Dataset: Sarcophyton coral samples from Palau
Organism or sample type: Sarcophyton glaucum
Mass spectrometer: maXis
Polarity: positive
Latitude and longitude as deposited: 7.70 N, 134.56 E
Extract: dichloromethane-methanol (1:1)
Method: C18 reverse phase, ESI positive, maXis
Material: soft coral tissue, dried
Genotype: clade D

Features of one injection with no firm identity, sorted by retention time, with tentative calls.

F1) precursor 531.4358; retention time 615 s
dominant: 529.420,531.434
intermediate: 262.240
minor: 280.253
Ranked ion formulas (unconfirmed): C33H59N2OS+ 0.08. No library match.

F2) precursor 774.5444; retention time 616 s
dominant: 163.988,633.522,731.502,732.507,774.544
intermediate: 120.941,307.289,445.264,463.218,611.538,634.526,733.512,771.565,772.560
Precursor loses C2H8NO4P to 633.522. Ion formula probably C43H78NNaO7P+. Another ion of the same compound would help confirm this.

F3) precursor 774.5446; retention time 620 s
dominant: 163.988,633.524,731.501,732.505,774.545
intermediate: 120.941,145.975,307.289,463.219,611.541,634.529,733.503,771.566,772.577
Precursor loses C2H8NO4P to 633.524. Ion formula probably C43H78NNaO7P+. Another ion of the same compound would help confirm this. Confidence 0.67.

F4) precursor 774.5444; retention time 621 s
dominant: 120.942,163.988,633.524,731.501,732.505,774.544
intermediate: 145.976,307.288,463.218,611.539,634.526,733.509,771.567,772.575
Precursor loses C2H8NO4P to 633.524. Ion formula probably C43H78NNaO7P+. Another ion of the same compound would help confirm this. Confidence 0.70.

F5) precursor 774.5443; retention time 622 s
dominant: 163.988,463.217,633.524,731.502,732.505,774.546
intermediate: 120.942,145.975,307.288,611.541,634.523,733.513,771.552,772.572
Precursor loses C2H8NO4P to 633.524. No confident formula. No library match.

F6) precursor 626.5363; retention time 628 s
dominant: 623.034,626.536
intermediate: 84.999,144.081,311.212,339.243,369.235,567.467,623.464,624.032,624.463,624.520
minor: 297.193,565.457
Fragments with one fitting formula: 144.081 C10H10N+. No confident formula. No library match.

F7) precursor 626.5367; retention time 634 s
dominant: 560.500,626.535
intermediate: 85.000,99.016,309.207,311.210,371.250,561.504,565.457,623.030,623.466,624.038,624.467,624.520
Ranked ion formulas (unconfirmed): C37H72NO6+ 0.13. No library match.

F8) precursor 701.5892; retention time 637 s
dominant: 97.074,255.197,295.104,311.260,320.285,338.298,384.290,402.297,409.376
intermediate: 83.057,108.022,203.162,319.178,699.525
No confident formula. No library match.
